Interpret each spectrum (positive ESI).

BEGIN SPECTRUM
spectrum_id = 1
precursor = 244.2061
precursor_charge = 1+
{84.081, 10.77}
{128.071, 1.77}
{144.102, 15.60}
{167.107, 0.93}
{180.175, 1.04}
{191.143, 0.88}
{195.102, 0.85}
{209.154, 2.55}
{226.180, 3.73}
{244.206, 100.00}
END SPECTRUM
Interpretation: Low-mass fragments fit 84.081 C5H10N+. Possible markers: 84.081 (lysine or pipecolate immonium). Formula: undetermined. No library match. RT 7.6 min.

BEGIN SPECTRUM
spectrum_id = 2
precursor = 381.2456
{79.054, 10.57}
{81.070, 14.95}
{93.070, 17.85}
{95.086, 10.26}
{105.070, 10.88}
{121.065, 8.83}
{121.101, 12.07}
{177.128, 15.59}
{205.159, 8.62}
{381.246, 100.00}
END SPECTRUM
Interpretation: Ion formula probably C19H35NNaO5+. The selected precursor is its M+1 isotope peak. RT 7.9 min.

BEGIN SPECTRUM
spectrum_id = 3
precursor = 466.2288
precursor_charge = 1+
{87.044, 68.26} [C4H7O2+]
{105.055, 14.62} [C4H9O3+]
{155.070, 100.00} [C8H11O3+]
{173.081, 33.42} [C8H13O4+]
{191.092, 21.36} [C8H15O5+]
{241.105, 9.06}
{259.118, 37.01} [C12H19O6+]
{277.128, 15.30} [C12H21O7+]
{413.192, 8.91}
{431.210, 13.79}
END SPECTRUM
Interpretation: Likely CC(O)CC(=O)OC(C)CC(=O)OC(C)CC(=O)OC(C)CC(=O)OC(C)CC(=O)O (C20H32O11, [M+NH4]+). RT 7.4 min.
Candidates for C20H32O11 [M+NH4]+, with the chance of each: 0.71 CC(O)CC(=O)OC(C)CC(=O)OC(C)CC(=O)OC(C)CC(=O)OC(C)CC(=O)O; 0.29 none of these

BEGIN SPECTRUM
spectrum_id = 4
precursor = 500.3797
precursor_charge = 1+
{97.065, 4.83} [C6H9O+]
{99.044, 4.59} [C5H7O2+]
{99.081, 4.74} [C6H11O+]
{109.065, 4.73} [C7H9O+]
{115.075, 11.63} [C6H11O2+]
{117.091, 100.00} [C6H13O2+]
{123.080, 4.60} [C8H11O+]
{175.133, 45.26} [C9H19O3+]
{233.175, 15.71} [C12H25O4+]
{483.353, 7.69} [C24H51O9+]
END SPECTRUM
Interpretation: Likely PPG (8), CC(O)COC(C)COC(C)COC(C)COC(C)COC(C)COC(C)COC(C)CO (C24H50O9, [M+NH4]+). Likely class: Organooxygen compounds. RT 7.8 min.
Candidates for C24H50O9 [M+NH4]+, with the chance of each: 0.73 PPG (8), CC(O)COC(C)COC(C)COC(C)COC(C)COC(C)COC(C)COC(C)CO; 0.05 OCCCOCCCOCCCOCCCOCCCOCCCOCCCOCCCO; 0.04 CC(O)COC(C)COC(C)COC(C)COCC(C)OCC(C)OCC(C)OCC(C)O; 0.18 none of these

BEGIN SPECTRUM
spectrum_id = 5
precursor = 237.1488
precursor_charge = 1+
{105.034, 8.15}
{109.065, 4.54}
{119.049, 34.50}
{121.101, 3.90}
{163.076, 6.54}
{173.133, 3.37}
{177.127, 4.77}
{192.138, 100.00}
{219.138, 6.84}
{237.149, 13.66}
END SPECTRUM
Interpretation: Likely formula C14H20O3 ([M+H]+, ion C14H21O3+). Much of the strong signal is not assigned to this ion. RT 7.9 min.

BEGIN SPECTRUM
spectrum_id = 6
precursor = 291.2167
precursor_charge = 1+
{81.070, 45.14} [C6H9+]
{97.065, 27.20} [C6H9O+]
{99.044, 21.08} [C5H7O2+]
{99.080, 48.32} [C6H11O+]
{115.075, 81.69} [C6H11O2+]
{117.091, 28.10} [C6H13O2+]
{157.122, 100.00} [C9H17O2+]
{229.143, 18.62}
{273.149, 19.75}
{273.185, 18.52}
END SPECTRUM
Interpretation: Likely formula C15H30O5 ([M+H]+, ion C15H31O5+). RT 7.5 min.

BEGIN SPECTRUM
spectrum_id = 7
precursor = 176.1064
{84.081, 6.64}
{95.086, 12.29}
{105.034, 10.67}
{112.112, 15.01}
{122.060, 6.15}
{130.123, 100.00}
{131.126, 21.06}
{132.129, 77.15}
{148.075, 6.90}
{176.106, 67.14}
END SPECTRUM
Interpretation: Ion formula probably C11H14NO+. This scan alone may not settle the call. Much of the strong signal is not assigned to this ion. RT 8.0 min.

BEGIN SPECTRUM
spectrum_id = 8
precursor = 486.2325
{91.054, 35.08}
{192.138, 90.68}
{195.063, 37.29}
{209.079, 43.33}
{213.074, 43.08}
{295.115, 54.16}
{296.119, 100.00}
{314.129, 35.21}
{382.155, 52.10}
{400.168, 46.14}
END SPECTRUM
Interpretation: Ion formula probably C23H36NO10+. This scan alone may not settle the call. RT 7.9 min.

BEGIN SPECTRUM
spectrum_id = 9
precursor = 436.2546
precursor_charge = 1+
{83.049, 4.26} [C5H7O+]
{101.060, 23.39} [C5H9O2+]
{111.044, 37.43} [C6H7O2+]
{129.055, 57.03} [C6H9O3+]
{147.065, 56.10} [C6H11O4+]
{183.102, 15.53} [C10H15O3+]
{201.112, 100.00} [C10H17O4+]
{329.160, 12.29}
{401.215, 5.77}
END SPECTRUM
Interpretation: [M+NH4]+ of C20H34O9; best candidate, uncertain: (AA-BD)2 linear, O=C(O)CCCCC(=O)OCCCCOC(=O)CCCCC(=O)OCCCCO. Likely class: Hydroxy acids and derivatives. RT 7.5 min.
Candidates for C20H34O9 [M+NH4]+, with the chance of each: 0.63 (AA-BD)2 linear, O=C(O)CCCCC(=O)OCCCCOC(=O)CCCCC(=O)OCCCCO; 0.37 none of these

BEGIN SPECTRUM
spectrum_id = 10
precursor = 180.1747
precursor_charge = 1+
{81.070, 6.43} [C6H9+]
{93.070, 6.34} [C7H9+]
{95.086, 8.29} [C7H11+]
{96.081, 4.87} [C6H10N+]
{97.101, 5.88} [C7H13+]
{107.086, 8.30} [C8H11+]
{121.101, 6.04} [C9H13+]
{124.040, 10.16}
{163.148, 6.66} [C12H19+]
{180.175, 100.00} [C12H22N+ precursor]
END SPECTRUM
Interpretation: Composition C12H22N+; not identified further. May be an in-source fragment. RT 7.5 min.

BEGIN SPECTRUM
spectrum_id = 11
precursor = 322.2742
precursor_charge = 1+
{101.060, 93.99} [C5H9O2+]
{118.086, 64.40} [C5H12NO2+]
{130.086, 45.61} [C6H12NO2+]
{184.133, 56.69} [C10H18NO2+]
{186.149, 43.53} [C10H20NO2+]
{252.196, 46.73} [C15H26NO2+]
{254.212, 100.00} [C15H28NO2+]
{287.164, 28.08}
{305.175, 30.83}
{322.275, 99.02} [C20H36NO2+ precursor]
END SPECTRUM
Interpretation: Likely formula C20H35NO2 ([M+H]+, ion C20H36NO2+). RT 7.8 min.

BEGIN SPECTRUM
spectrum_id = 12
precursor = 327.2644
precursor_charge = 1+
{81.070, 6.45} [C6H9+]
{85.065, 4.51} [C5H9O+]
{88.112, 6.48} [C5H14N+]
{98.097, 49.19} [C6H12N+]
{110.060, 4.70} [C6H8NO+]
{170.154, 44.17} [C10H20NO+]
{198.149, 100.00} [C11H20NO2+]
{208.133, 6.14}
{212.165, 3.92}
{240.160, 5.34} [C13H22NO3+]
END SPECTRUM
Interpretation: Likely formula C18H34N2O3 ([M+H]+, ion C18H35N2O3+). RT 7.5 min.

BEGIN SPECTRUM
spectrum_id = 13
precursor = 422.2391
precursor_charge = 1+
{87.044, 46.34} [C4H7O2+]
{101.060, 48.34} [C5H9O2+]
{155.070, 76.03} [C8H11O3+]
{205.107, 47.61} [C9H17O5+]
{277.217, 58.59} [C18H29O2+]
{341.175, 52.00}
{359.186, 58.35}
{369.170, 50.49}
{387.180, 94.68}
{405.192, 100.00}
END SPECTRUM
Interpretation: Ion formula probably C19H36NO9+. Another ion of the same compound would help confirm this. RT 7.6 min.

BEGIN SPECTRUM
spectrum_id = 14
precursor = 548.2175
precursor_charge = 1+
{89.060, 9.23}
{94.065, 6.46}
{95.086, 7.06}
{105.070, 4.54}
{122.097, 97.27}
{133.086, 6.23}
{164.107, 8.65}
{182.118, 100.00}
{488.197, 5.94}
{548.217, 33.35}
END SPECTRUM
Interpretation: Low-mass fragments fit 164.107 C10H14NO+, 133.086 C6H13O3+, 122.097 C8H12N+, 95.086 C7H11+, 94.065 C6H8N+, 89.060 C4H9O2+. Ranked ion formulas (unconfirmed): C24H40NO9P2+, score 0.45; C20H38NO16+, score 0.34. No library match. RT 7.7 min.

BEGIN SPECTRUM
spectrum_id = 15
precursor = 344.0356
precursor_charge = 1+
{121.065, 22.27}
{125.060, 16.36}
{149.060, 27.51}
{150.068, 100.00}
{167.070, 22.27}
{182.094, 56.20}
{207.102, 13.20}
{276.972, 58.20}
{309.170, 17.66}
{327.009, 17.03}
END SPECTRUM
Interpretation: Mass differences fit NH3 to 327.009. Low-mass fragments fit 125.060 C7H9O2+, 121.065 C8H9O+. Ranked ion formulas (unconfirmed): C14H15ClNO5S+, score 0.37. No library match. RT 7.8 min.

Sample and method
Source given for the study: environmental samples
Instrument: Q Exactive
Study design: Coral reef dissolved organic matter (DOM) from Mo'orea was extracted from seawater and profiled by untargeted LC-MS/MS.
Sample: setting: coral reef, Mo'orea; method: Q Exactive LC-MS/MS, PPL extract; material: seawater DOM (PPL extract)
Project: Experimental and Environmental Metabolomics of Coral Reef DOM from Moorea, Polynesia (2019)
